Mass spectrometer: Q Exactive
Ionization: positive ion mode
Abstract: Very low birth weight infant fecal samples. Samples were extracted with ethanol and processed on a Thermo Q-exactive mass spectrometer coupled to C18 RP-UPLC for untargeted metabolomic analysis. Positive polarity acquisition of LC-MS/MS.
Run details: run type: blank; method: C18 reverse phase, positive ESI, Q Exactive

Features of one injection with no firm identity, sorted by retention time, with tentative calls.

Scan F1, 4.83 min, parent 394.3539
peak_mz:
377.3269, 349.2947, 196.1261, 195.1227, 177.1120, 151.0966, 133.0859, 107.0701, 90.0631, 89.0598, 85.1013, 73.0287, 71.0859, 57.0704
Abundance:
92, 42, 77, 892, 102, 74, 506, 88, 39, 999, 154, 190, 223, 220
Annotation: C21H48NO5+; most likely C21H44O5 as [M+NH4]+. No structure assigned. Likely class: Organooxygen compounds.
Candidates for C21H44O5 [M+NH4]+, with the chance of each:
- 2-[2-[2-(2-tridecoxyethoxy)ethoxy]ethoxy]ethanol, CCCCCCCCCCCCCOCCOCCOCCOCCO (0.30)
- none of these (0.70)
Peaks:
- 57.0704 C4H9+
- 71.0859 C5H11+
- 73.0287 C3H5O2+
- 85.1013 C6H13+
- 107.0701 C4H11O3+
- 151.0966 C6H15O4+
- 195.1227 C8H19O5+
- 349.2947 C19H41O5+ loss of C2H7N
- 377.3269 C21H45O5+ loss of NH3

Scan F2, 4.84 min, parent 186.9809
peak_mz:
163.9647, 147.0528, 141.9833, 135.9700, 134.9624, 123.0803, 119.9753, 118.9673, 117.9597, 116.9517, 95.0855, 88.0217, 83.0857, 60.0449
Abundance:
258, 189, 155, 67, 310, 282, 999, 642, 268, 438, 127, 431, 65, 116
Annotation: Likely inorganic or metal-containing ion.

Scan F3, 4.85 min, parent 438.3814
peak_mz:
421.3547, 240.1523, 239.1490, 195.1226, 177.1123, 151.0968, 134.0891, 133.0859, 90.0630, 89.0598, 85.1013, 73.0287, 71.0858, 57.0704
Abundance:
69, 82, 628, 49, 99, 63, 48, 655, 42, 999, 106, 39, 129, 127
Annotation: C23H52NO6+; most likely C23H48O6 as [M+NH4]+. No structure assigned. Likely class: Organooxygen compounds.
Candidates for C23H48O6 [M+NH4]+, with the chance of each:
- 2-[2-[2-[2-(2-tridecoxyethoxy)ethoxy]ethoxy]ethoxy]ethanol, CCCCCCCCCCCCCOCCOCCOCCOCCOCCO (0.13)
- CCCCCCCCCCCC(C)OCCOCCOCCOCCOCCO (in silico) (0.08)
- CCCCCCCC(CCCCC)OCCOCCOCCOCCOCCO (0.03)
- none of these (0.76)
Peaks:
- 57.0704 C4H9+
- 71.0858 C5H11+
- 85.1013 C6H13+
- 151.0968 C6H15O4+
- 195.1226 C8H19O5+
- 239.1490 C10H23O6+
- 421.3547 C23H49O6+ loss of NH3

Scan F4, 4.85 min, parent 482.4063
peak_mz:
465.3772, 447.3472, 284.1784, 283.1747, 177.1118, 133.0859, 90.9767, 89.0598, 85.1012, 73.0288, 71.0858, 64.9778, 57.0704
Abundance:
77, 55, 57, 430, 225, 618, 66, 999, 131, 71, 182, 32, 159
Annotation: C25H56NO7+; most likely C25H52O7 as [M+NH4]+. No structure assigned. Likely class: Organooxygen compounds.
Candidates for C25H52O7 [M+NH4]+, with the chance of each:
- CCCCCCCCCCCCCOCCOCCOCCOCCOCCOCCO (0.28)
- CCCCCCCCCCCC(C)OCCOCCOCCOCCOCCOCCO (in silico) (0.06)
- none of these (0.66)
Peaks:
- 57.0704 C4H9+
- 71.0858 C5H11+
- 73.0288 C3H5O2+
- 85.1012 C6H13+
- 283.1747 C12H27O7+
- 465.3772 C25H53O7+ loss of NH3

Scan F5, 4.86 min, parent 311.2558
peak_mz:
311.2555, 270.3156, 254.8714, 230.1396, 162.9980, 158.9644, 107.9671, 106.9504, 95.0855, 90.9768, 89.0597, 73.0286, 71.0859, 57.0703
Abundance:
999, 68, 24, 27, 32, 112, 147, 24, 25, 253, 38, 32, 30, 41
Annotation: Small ions: 95.0855 C7H11+, 89.0597 C4H9O2+, 73.0286 C3H5O2+, 71.0859 C5H11+, 57.0703 C4H9+.

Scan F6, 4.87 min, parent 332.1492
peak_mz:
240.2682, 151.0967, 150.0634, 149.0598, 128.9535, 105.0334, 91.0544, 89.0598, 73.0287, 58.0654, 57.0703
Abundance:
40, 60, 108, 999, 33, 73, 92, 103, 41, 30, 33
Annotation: Tentatively Diethylene glycol dibenzoate, O=C(OCCOCCOC(=O)c1ccccc1)c1ccccc1 (C18H18O5, [M+NH4]+). Likely class: Benzene and substituted derivatives.
Candidates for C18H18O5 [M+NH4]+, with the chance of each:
- Diethylene glycol dibenzoate, O=C(OCCOCCOC(=O)c1ccccc1)c1ccccc1 (0.61)
- none of these (0.39)
Peaks:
- 73.0287 C3H5O2+
- 91.0544 C7H7+
- 105.0334 C7H5O+
- 149.0598 C9H9O2+
- 151.0967 C6H15O4+

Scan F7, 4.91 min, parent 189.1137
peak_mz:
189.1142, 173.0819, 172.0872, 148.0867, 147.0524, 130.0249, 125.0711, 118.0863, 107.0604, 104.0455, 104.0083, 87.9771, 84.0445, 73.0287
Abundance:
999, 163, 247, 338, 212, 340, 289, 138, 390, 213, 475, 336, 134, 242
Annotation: Ion formula probably C10H13N4+. Much of the strong signal is not assigned to this ion.

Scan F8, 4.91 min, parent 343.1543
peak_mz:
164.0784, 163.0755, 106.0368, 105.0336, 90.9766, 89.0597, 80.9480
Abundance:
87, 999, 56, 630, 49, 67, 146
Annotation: Tentatively Di(propylene glycol) dibenzoate, CC(COCC(C)OC(=O)c1ccccc1)OC(=O)c1ccccc1 (C20H22O5, [M+H]+). Likely class: Benzene and substituted derivatives.
Candidates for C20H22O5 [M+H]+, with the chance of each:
- Di(propylene glycol) dibenzoate, CC(COCC(C)OC(=O)c1ccccc1)OC(=O)c1ccccc1 (0.60)
- 2-(2-benzoyloxypropoxy)propyl benzoate, CC(COC(=O)c1ccccc1)OCC(C)OC(=O)c1ccccc1 (0.11)
- 3-(3-benzoyloxypropoxy)propyl benzoate, O=C(OCCCOCCCOC(=O)c1ccccc1)c1ccccc1 (0.10)
- 2-(1-benzoyloxypropan-2-yloxy)propyl benzoate, CC(COC(=O)c1ccccc1)OC(C)COC(=O)c1ccccc1 (0.09)
- none of these (0.10)
Peaks:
- 105.0336 C7H5O+
- 163.0755 C10H11O2+

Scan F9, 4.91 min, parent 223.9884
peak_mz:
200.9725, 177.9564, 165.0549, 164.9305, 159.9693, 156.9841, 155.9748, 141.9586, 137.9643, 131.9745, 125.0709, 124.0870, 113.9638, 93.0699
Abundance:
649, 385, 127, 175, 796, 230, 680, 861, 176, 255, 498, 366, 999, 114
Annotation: Likely inorganic or metal-containing ion.

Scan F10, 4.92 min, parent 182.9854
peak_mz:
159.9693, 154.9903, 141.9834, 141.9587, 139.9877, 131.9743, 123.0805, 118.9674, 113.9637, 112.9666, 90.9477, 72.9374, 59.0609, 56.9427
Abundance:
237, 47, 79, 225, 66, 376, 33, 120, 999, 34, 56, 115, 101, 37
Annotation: Likely inorganic or metal-containing ion.

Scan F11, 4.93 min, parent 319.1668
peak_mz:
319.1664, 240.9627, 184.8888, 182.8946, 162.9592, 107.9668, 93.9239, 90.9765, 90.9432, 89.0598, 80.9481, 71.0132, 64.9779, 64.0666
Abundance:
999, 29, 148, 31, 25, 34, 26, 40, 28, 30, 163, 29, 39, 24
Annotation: Small ions: 89.0598 C4H9O2+, 71.0132 C3H3O2+. Possible markers: 89.0598 (polyethylene glycol unit).

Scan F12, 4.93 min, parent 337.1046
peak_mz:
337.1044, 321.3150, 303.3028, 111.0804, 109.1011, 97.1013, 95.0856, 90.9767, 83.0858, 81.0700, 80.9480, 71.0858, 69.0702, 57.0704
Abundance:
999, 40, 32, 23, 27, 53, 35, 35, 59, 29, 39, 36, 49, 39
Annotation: Ion formula probably C18H18NaO5+.
Peaks:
- 57.0704 C4H9+
- 69.0702 C5H9+
- 71.0858 C5H11+
- 81.0700 C6H9+
- 83.0858 C6H11+
- 95.0856 C7H11+
- 97.1013 C7H13+
- 109.1011 C8H13+
- 111.0804 C7H11O+
- 337.1044 precursor

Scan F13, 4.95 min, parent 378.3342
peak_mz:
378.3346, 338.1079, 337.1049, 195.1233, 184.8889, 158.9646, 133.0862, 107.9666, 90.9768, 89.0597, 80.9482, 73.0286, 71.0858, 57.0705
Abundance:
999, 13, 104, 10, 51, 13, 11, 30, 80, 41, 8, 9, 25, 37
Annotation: The ion is C22H45NNaO2+. Another ion of the same compound would help confirm this.

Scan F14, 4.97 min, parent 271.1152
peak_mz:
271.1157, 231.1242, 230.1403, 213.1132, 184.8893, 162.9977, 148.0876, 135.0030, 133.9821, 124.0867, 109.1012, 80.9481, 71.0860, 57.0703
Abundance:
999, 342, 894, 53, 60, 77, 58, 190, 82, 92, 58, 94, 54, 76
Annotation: Small ions: 124.0867 C6H10N3+, 109.1012 C8H13+, 71.0860 C5H11+, 57.0703 C4H9+.

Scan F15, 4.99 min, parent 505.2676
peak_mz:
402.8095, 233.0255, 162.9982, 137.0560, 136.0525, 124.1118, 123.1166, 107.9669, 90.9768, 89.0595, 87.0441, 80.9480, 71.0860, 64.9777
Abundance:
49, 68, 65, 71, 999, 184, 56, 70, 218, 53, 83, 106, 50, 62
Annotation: Small ions: 124.1118 C8H14N+, 123.1166 C9H15+, 89.0595 C4H9O2+, 87.0441 C4H7O2+, 71.0860 C5H11+. Tentative formulas, best first: C23H42N2O8P+, score 0.35.
